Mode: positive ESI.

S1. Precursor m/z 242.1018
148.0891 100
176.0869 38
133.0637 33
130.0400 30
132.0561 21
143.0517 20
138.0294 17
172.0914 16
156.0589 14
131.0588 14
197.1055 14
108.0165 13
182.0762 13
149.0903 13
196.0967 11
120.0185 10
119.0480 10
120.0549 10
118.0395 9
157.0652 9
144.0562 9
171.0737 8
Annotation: Precursor loses CH2O2 to 196.0967. By mass alone: 120.0549 C6H6N3+, 118.0395 C6H4N3+. Formula: undetermined. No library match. RT = 3.2 min

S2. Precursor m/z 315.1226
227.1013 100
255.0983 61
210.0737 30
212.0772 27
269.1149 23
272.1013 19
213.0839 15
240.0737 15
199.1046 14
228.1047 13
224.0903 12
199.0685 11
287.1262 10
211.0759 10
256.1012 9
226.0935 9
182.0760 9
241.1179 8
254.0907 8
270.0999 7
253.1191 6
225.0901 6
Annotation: Ion formula probably C18H19O5+. This scan alone may not settle the call. Some main peaks are unassigned, so the spectrum may be mixed. RT = 3.2 min

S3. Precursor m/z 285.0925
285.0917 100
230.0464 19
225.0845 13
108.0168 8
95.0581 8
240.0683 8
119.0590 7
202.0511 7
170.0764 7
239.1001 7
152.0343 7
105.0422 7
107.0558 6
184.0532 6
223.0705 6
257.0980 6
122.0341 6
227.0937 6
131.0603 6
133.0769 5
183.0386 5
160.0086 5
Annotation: Precursor loses CO to 257.0980. By mass alone: 122.0341 C5H4N3O+. Formula: undetermined. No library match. RT = 3.7 min

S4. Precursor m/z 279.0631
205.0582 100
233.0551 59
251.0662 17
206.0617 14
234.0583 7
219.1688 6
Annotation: Candidate ion formulas, none certain: C12H11N2O6+ 0.58. If right, neutral C12H10N2O6, [M+H]+. If C12H11N2O6+: main product ions: 251.0662 C11H11N2O5+, 233.0551 C11H9N2O4+. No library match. RT = 3.8 min

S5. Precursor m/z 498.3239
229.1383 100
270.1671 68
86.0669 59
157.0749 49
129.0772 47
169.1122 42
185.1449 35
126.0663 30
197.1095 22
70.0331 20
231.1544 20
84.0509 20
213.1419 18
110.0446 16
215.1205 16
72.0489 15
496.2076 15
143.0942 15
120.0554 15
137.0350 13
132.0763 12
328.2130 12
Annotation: By mass alone: 120.0554 C6H6N3+. Formula: undetermined. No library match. RT = 3.1 min

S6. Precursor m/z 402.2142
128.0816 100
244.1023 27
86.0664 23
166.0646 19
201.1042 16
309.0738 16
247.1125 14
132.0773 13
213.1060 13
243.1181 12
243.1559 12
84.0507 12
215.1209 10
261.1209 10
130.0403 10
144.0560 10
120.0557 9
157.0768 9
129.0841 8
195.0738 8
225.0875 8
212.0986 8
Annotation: Ion formula probably C20H28N5O4+. (p = 0.57). RT = 3.1 min.
Peak assignments: m/z 225.0875 C10H13N2O4+; m/z 166.0646 C12H8N+; m/z 157.0768 C10H9N2+; m/z 144.0560 C8H6N3+; m/z 132.0773 C4H10N3O2+; m/z 130.0403 C7H4N3+; m/z 128.0816 C5H10N3O+; m/z 120.0557 C6H6N3+

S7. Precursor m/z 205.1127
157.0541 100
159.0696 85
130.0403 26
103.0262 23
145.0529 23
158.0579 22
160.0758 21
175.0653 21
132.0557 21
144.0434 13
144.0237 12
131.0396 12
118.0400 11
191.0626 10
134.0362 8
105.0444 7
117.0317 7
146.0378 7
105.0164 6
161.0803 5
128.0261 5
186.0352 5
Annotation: Precursor loses C2H6O to 159.0696. Formula: undetermined. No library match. RT = 3.2 min

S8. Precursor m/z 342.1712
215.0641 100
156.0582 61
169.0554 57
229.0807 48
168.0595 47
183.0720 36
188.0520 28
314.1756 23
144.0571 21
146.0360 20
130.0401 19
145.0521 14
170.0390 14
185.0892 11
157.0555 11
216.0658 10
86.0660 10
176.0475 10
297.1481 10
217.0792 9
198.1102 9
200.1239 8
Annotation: Precursor loses CO to 314.1756. Formula: undetermined. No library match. RT = 3.3 min

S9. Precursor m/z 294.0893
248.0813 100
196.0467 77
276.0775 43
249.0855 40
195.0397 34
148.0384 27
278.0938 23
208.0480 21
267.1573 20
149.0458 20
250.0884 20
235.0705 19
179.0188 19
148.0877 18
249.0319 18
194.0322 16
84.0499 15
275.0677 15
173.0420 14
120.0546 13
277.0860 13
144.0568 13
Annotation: Precursor loses H2O to 276.0775, C2H7N to 249.0319. Formula: undetermined. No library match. RT = 3.4 min

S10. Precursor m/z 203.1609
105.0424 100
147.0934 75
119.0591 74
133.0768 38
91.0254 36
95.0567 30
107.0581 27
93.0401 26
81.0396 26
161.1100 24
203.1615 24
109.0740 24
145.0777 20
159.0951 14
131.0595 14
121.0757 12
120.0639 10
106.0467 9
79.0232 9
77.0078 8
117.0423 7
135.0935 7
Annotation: Formula: undetermined. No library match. RT = 3.7 min

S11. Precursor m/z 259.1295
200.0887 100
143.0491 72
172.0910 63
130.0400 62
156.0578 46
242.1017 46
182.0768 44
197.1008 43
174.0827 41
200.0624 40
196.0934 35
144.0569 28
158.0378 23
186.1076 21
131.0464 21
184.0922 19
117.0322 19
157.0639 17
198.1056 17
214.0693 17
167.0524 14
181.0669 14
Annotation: Precursor loses NH3 to 242.1017. By mass alone: 130.0400 C7H4N3+. Formula: undetermined. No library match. RT = 3.2 min

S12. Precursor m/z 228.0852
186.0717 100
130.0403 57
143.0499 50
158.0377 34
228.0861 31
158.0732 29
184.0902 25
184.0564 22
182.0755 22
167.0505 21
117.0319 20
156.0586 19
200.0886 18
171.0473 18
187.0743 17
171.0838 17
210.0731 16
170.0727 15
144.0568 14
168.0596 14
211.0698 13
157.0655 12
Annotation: Precursor loses H2O to 210.0731. Formula: undetermined. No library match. RT = 3.6 min

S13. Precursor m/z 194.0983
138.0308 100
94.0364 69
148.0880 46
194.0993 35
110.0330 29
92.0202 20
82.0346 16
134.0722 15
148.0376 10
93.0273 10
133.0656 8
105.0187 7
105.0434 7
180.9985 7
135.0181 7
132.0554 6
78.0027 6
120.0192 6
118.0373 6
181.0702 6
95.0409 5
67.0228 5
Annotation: Formula: undetermined. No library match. RT = 3.2 min

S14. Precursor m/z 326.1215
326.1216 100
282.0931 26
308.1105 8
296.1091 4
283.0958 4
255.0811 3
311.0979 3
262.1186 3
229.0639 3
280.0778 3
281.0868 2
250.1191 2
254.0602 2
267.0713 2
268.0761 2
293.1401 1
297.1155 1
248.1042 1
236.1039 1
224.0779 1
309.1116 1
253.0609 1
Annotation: Likely metal adduct ion. (p = 0.64). RT = 3.8 min

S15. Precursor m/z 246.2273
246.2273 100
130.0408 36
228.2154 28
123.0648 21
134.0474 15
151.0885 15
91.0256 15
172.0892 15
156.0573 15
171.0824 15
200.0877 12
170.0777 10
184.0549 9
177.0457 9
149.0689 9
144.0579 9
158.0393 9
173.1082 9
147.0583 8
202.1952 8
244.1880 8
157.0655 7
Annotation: Precursor loses H2O to 228.2154. Formula: undetermined. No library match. RT = 3.7 min

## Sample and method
Organism or sample type: Amycolatopsis sp. AA4
Mass spectrometer: impact HD
Medium: ISP2 agar
Method: C18 reversed phase, positive ESI, Q-TOF (impact HD)
Extract: 50% methanol in water
Genome: CP024894
Time: 4 days
Strain: AA4
Data set: Amycolatopsis sp AA4 - small dataset
